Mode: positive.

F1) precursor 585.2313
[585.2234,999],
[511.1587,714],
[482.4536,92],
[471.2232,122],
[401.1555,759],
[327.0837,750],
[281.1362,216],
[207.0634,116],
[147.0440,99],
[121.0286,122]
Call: Formula candidates: C29H38NaO11+ 0.46. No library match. RT = 5.6 min

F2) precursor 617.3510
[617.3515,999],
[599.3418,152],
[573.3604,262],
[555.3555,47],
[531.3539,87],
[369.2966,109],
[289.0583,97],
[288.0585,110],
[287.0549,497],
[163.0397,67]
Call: Likely formula C29H54O12 ([M+Na]+, ion C29H54NaO12+). RT = 5.8 min

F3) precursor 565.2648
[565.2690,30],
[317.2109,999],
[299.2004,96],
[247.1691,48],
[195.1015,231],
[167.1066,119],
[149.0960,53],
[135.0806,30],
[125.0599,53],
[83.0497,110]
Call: Likely formula C29H40O11 ([M+H]+, ion C29H41O11+). RT = 5.5 min.
Assigned peaks: 565.2690 precursor; 317.2109 C20H29O3+; 299.2004 C20H27O2+; 247.1691 C16H23O2+; 195.1015 C11H15O3+; 167.1066 C10H15O2+; 149.0960 C10H13O+; 125.0599 C7H9O2+; 83.0497 C5H7O+

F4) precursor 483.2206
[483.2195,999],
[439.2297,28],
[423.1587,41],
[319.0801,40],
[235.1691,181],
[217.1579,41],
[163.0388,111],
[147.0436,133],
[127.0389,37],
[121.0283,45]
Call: Losses from the precursor: CO2 to 439.2297. No confident formula. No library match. RT = 5.7 min

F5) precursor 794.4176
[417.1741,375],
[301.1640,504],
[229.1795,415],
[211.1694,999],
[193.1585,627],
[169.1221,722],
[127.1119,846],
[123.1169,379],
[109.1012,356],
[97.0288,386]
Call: Fragments with one fitting formula: 127.1119 C8H15O+, 123.1169 C9H15+, 109.1012 C8H13+, 97.0288 C5H5O2+. No confident formula. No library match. RT = 5.6 min

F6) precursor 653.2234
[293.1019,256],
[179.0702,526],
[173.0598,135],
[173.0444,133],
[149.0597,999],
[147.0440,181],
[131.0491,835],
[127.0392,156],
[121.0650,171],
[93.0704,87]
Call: Formula candidates: C34H37O13+ 0.60. Top candidate: [M+H]+ of C34H36O13. Under C34H37O13+: fragment formulas: 293.1019 C15H17O6+, 179.0702 C10H11O3+, 173.0598 C11H9O2+, 173.0444 C7H9O5+, 149.0597 C9H9O2+, 147.0440 C9H7O2+, 131.0491 C9H7O+, 127.0392 C6H7O3+, 121.0650 C8H9O+, 93.0704 C7H9+. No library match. RT = 5.8 min

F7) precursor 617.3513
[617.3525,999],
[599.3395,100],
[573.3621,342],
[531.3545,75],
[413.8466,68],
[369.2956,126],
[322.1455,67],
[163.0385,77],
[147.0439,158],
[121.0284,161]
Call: Likely formula C29H54O12 ([M+Na]+, ion C29H54NaO12+). This scan alone may not settle the call. RT = 5.6 min.
Assigned peaks: 617.3525 precursor; 599.3395 C29H52NaO11+ (loss of H2O); 573.3621 C28H54NaO10+ (loss of CO2); 531.3545 C28H51O9+ (loss of CH3NaO3); 163.0385 C9H7O3+; 147.0439 C9H7O2+; 121.0284 C7H5O2+

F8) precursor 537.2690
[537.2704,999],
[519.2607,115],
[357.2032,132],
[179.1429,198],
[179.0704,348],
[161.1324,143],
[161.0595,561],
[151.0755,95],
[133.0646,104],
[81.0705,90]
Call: Tentative composition C28H41O10+. RT = 5.8 min.
Assigned peaks: 537.2704 precursor; 519.2607 C28H39O9+ (loss of H2O); 179.1429 C12H19O+; 179.0704 C10H11O3+; 161.1324 C12H17+; 161.0595 C10H9O2+; 151.0755 C9H11O2+; 133.0646 C9H9O+; 81.0705 C6H9+

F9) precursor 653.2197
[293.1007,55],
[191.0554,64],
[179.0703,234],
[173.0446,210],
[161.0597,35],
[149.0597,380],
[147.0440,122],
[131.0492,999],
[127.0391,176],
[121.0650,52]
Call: Fragments with one fitting formula: 127.0391 C6H7O3+, 121.0650 C8H9O+. Formula candidates: C29H37N2O15+ 0.12; C32H38NaO13+ 0.11; C34H37O13+ 0.10. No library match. RT = 5.5 min

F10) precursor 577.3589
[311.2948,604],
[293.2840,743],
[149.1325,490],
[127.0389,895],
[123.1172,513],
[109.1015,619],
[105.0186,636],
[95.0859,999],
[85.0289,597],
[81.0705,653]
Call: Tentative composition C29H53O11+. This ion alone may not settle the call. RT = 5.8 min.
Assigned peaks: 311.2948 C20H39O2+; 293.2840 C20H37O+; 149.1325 C11H17+; 127.0389 C6H7O3+; 123.1172 C9H15+; 109.1015 C8H13+; 105.0186 C3H5O4+; 95.0859 C7H11+; 85.0289 C4H5O2+; 81.0705 C6H9+

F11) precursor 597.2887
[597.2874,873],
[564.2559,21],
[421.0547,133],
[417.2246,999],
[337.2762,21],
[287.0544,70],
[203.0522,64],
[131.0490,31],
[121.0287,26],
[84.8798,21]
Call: Likely formula C28H46O12 ([M+Na]+, ion C28H46NaO12+). RT = 5.7 min.
Assigned peaks: 597.2874 precursor; 417.2246 C22H34NaO6+ (loss of C6H12O6); 203.0522 C6H12NaO6+

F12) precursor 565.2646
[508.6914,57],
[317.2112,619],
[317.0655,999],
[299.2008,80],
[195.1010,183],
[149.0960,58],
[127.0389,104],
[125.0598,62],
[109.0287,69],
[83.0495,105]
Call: Likely formula C29H40O11 ([M+H]+, ion C29H41O11+). RT = 5.5 min.
Assigned peaks: 317.2112 C20H29O3+; 317.0655 C16H13O7+; 299.2008 C20H27O2+; 195.1010 C11H15O3+; 149.0960 C10H13O+; 127.0389 C6H7O3+; 125.0598 C7H9O2+; 109.0287 C6H5O2+; 83.0495 C5H7O+

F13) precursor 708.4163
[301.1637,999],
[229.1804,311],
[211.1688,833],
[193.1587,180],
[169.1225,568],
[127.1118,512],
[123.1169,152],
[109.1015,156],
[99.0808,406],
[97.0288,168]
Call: Fragments with one fitting formula: 169.1225 C10H17O2+, 127.1118 C8H15O+, 123.1169 C9H15+, 109.1015 C8H13+, 99.0808 C6H11O+, 97.0288 C5H5O2+. Formula candidates: C34H62NO14+ 0.46. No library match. RT = 5.4 min

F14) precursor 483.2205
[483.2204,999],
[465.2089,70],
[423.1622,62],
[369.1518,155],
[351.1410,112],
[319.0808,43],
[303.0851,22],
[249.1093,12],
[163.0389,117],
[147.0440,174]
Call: Likely formula C22H36O10 ([M+Na]+, ion C22H36NaO10+). RT = 5.6 min.
Assigned peaks: 483.2204 precursor; 465.2089 C22H34NaO9+ (loss of H2O); 423.1622 C19H28NaO9+ (loss of C3H8O); 369.1518 C16H26NaO8+ (loss of C6H10O2); 351.1410 C16H24NaO7+ (loss of C6H12O3); 249.1093 C12H18NaO4+; 163.0389 C9H7O3+; 147.0440 C9H7O2+

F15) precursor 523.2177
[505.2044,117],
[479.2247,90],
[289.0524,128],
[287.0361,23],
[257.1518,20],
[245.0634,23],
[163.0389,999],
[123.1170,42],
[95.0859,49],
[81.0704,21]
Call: Tentative composition C26H35O11+. RT = 5.7 min.
Assigned peaks: 163.0389 C9H7O3+; 123.1170 C9H15+; 95.0859 C7H11+

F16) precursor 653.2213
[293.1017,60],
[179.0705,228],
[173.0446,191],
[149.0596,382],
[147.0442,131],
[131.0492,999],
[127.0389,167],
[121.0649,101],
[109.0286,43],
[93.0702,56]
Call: Fragments with one fitting formula: 121.0649 C8H9O+, 93.0702 C7H9+. Formula candidates: C34H37O13+ 0.24. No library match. RT = 5.5 min

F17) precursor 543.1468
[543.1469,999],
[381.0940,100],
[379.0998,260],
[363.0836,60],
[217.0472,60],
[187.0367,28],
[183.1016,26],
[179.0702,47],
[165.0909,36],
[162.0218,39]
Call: Likely formula C25H28O12 ([M+Na]+, ion C25H28NaO12+). This scan alone may not settle the call. RT = 5.1 min.
Chance of each structure for C25H28O12 [M+Na]+: 31% O=C(C=Cc1ccc(O)cc1)OCC1=CCC2C(C(=O)O)=COC(OC3OC(CO)C(O)C(O)C3O)C12; 15% C=C1C(OC(=O)C=Cc2ccc(O)cc2)CC2C(C(=O)O)=COC(OC3OC(CO)C(O)C(O)C3O)C12; 7% C=C1C(OC(=O)C=Cc2ccc(O)cc2)CC2(O)C(C=O)=COC(OC3OC(CO)C(O)C(O)C3O)C12; 4% C=C1C(OC(=O)C=Cc2cccc(O)c2)CC2(O)C(C=O)=COC(OC3OC(CO)C(O)C(O)C3O)C12; 43% other
Assigned peaks: 543.1469 precursor; 381.0940 C19H18NaO7+ (loss of C6H10O5); 379.0998 C16H20NaO9+ (loss of C9H8O3); 363.0836 C19H16NaO6+ (loss of C6H12O6); 217.0472 C10H10NaO4+; 187.0367 C9H8NaO3+; 183.1016 C10H15O3+; 179.0702 C10H11O3+; 165.0909 C10H13O2+

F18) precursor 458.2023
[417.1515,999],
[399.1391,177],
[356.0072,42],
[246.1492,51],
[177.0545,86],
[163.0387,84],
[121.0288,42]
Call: The ion is C21H32NO10+. This scan alone may not settle the call. Much of the strong signal is not assigned to this ion. RT = 5.5 min

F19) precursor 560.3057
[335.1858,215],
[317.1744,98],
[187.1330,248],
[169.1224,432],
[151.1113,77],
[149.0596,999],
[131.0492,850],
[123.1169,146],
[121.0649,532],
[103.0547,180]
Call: Likely formula C27H42O11 ([M+NH4]+, ion C27H46NO11+). This scan alone may not settle the call. RT = 5.0 min.
Assigned peaks: 335.1858 C19H27O5+; 187.1330 C10H19O3+; 169.1224 C10H17O2+; 151.1113 C10H15O+; 149.0596 C9H9O2+; 131.0492 C9H7O+; 123.1169 C9H15+; 121.0649 C8H9O+; 103.0547 C8H7+

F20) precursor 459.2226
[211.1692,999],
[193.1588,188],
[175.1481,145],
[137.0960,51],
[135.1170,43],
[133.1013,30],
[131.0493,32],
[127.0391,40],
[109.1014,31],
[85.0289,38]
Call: Tentatively CC1=CC(=O)CC(C)(C)C1CCC(C)OC1OC(COC(=O)CC(=O)O)C(O)C(O)C1O or a related isomer (C22H34O10, [M+H]+). RT = 5.3 min.
Chance of each structure for C22H34O10 [M+H]+: 67% CC1=CC(=O)CC(C)(C)C1CCC(C)OC1OC(COC(=O)CC(=O)O)C(O)C(O)C1O; 33% other
Assigned peaks: 211.1692 C13H23O2+; 193.1588 C13H21O+; 175.1481 C13H19+; 137.0960 C9H13O+; 135.1170 C10H15+

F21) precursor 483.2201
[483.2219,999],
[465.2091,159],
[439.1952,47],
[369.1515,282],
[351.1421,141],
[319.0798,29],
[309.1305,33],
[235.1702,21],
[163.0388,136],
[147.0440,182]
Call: Likely formula C22H36O10 ([M+Na]+, ion C22H36NaO10+). RT = 5.5 min.
Assigned peaks: 483.2219 precursor; 465.2091 C22H34NaO9+ (loss of H2O); 369.1515 C16H26NaO8+ (loss of C6H10O2); 351.1421 C16H24NaO7+ (loss of C6H12O3); 309.1305 C14H22NaO6+ (loss of C8H14O4); 235.1702 C15H23O2+; 163.0388 C9H7O3+; 147.0440 C9H7O2+

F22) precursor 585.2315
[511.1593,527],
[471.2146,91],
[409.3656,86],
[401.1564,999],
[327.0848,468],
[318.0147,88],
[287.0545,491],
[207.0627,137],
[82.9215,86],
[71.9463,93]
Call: Tentative composition C31H37O11+. This scan alone may not settle the call. RT = 5.7 min

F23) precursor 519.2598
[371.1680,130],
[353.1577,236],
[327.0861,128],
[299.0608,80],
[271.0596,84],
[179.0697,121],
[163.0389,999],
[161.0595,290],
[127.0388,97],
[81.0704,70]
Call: Tentative composition C28H39O9+. RT = 5.8 min.
Assigned peaks: 271.0596 C15H11O5+; 179.0697 C10H11O3+; 163.0389 C9H7O3+; 161.0595 C10H9O2+; 127.0388 C6H7O3+; 81.0704 C6H9+

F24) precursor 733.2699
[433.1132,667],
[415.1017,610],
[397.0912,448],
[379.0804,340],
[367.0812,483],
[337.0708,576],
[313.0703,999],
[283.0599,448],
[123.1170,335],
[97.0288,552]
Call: Likely formula C36H44O16 ([M+H]+, ion C36H45O16+). RT = 5.3 min.
Assigned peaks: 433.1132 C21H21O10+; 415.1017 C21H19O9+; 397.0912 C21H17O8+; 379.0804 C21H15O7+; 367.0812 C20H15O7+; 337.0708 C19H13O6+; 313.0703 C17H13O6+; 283.0599 C16H11O5+; 123.1170 C9H15+; 97.0288 C5H5O2+

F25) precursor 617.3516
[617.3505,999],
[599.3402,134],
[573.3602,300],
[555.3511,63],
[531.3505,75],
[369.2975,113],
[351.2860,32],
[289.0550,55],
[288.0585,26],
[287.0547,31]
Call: Likely formula C29H54O12 ([M+Na]+, ion C29H54NaO12+). RT = 5.7 min.
Assigned peaks: 617.3505 precursor; 599.3402 C29H52NaO11+ (loss of H2O); 573.3602 C28H54NaO10+ (loss of CO2); 555.3511 C28H52NaO9+ (loss of CH2O3); 531.3505 C26H52NaO9+ (loss of C3H2O3); 369.2975 C20H42NaO4+; 351.2860 C20H40NaO3+; 289.0550 C11H13O9+

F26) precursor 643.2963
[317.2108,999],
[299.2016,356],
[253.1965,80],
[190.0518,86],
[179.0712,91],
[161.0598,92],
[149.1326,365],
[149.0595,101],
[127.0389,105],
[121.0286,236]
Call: Tentative composition C31H47O14+. This ion alone may not settle the call. RT = 5.6 min.
Assigned peaks: 317.2108 C20H29O3+; 299.2016 C20H27O2+; 253.1965 C19H25+; 179.0712 C10H11O3+; 161.0598 C10H9O2+; 149.1326 C11H17+; 149.0595 C9H9O2+; 127.0389 C6H7O3+; 121.0286 C7H5O2+

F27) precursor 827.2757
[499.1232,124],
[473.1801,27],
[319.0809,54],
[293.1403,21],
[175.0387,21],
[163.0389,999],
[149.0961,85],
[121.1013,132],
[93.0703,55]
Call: Tentative composition C39H48NaO18+. This scan alone may not settle the call. RT = 5.2 min.
Assigned peaks: 319.0809 C16H15O7+; 163.0389 C9H7O3+; 149.0961 C10H13O+; 121.1013 C9H13+; 93.0703 C7H9+

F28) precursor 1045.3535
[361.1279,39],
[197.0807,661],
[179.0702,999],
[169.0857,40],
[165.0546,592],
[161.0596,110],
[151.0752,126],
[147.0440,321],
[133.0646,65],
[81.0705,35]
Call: Tentative composition C50H61O24+. RT = 5.0 min.
Assigned peaks: 197.0807 C10H13O4+; 179.0702 C10H11O3+; 165.0546 C9H9O3+; 161.0596 C10H9O2+; 151.0752 C9H11O2+; 147.0440 C9H7O2+; 133.0646 C9H9O+

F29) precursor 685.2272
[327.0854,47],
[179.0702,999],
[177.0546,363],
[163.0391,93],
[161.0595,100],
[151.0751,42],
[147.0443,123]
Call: Tentative composition C38H37O12+. RT = 5.0 min.
Chance of each structure for C19H18O6 [2M+H]+: 10% Luzonidial B, C=C(C=O)C1CC(OC(=O)C=Cc2ccc(O)cc2)C(CO)=C1C=O; 90% other
Assigned peaks: 327.0854 C18H15O6+; 179.0702 C10H11O3+; 177.0546 C10H9O3+; 163.0391 C9H7O3+; 161.0595 C10H9O2+; 151.0751 C9H11O2+; 147.0443 C9H7O2+

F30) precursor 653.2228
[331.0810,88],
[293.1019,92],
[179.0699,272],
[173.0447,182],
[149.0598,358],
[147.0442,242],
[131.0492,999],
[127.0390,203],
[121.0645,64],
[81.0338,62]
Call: Formula candidates: C34H37O13+ 0.64. Top candidate: [M+H]+ of C34H36O13. Under C34H37O13+: fragments: 331.0810 C17H15O7+, 293.1019 C15H17O6+, 179.0699 C10H11O3+, 173.0447 C7H9O5+, 149.0598 C9H9O2+, 147.0442 C9H7O2+, 131.0492 C9H7O+, 127.0390 C6H7O3+, 121.0645 C8H9O+, 81.0338 C5H5O+. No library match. RT = 5.6 min

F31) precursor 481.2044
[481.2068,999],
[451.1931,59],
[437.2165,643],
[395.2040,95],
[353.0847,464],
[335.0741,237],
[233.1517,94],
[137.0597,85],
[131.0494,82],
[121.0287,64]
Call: Likely formula C22H34O10 ([M+Na]+, ion C22H34NaO10+). This scan alone may not settle the call. RT = 5.3 min.
Chance of each structure for C22H34O10 [M+Na]+: 15% CC1=CC(=O)CC(C)(C)C1CCC(C)OC1OC(COC(=O)CC(=O)O)C(O)C(O)C1O; 85% other
Assigned peaks: 481.2068 precursor; 451.1931 C21H32NaO9+ (loss of CH2O); 437.2165 C21H34NaO8+ (loss of CO2); 395.2040 C19H32NaO7+ (loss of C3H2O3); 353.0847 C14H18NaO9+ (loss of C8H16O); 335.0741 C14H16NaO8+ (loss of C8H18O2); 233.1517 C13H22NaO2+; 137.0597 C8H9O2+; 131.0494 C9H7O+; 121.0287 C7H5O2+

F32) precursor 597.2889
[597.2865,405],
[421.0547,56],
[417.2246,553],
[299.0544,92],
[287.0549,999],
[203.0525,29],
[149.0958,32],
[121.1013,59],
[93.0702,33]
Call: Likely formula C28H46O12 ([M+Na]+, ion C28H46NaO12+). RT = 5.7 min.
Assigned peaks: 597.2865 precursor; 417.2246 C22H34NaO6+ (loss of C6H12O6); 287.0549 C15H11O6+; 121.1013 C9H13+

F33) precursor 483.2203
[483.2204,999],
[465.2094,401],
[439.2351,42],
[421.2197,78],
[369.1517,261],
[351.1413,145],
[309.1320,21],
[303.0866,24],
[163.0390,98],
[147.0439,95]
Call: Likely formula C22H36O10 ([M+Na]+, ion C22H36NaO10+). RT = 5.5 min.
Assigned peaks: 483.2204 precursor; 465.2094 C22H34NaO9+ (loss of H2O); 421.2197 C21H34NaO7+ (loss of CH2O3); 369.1517 C16H26NaO8+ (loss of C6H10O2); 351.1413 C16H24NaO7+ (loss of C6H12O3); 163.0390 C9H7O3+; 147.0439 C9H7O2+

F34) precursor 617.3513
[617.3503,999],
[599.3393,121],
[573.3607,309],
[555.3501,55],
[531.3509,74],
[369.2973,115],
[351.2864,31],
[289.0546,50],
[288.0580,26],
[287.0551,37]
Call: Likely formula C29H54O12 ([M+Na]+, ion C29H54NaO12+). RT = 5.7 min.
Assigned peaks: 617.3503 precursor; 599.3393 C29H52NaO11+ (loss of H2O); 573.3607 C28H54NaO10+ (loss of CO2); 555.3501 C28H52NaO9+ (loss of CH2O3); 531.3509 C26H52NaO9+ (loss of C3H2O3); 369.2973 C20H42NaO4+; 351.2864 C20H40NaO3+

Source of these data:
Organism or sample type: Vitex agnus-castus
Acquired on: Orbitrap Fusion
Material: leaf
Setting: botanical garden, adult live plants
Dataset: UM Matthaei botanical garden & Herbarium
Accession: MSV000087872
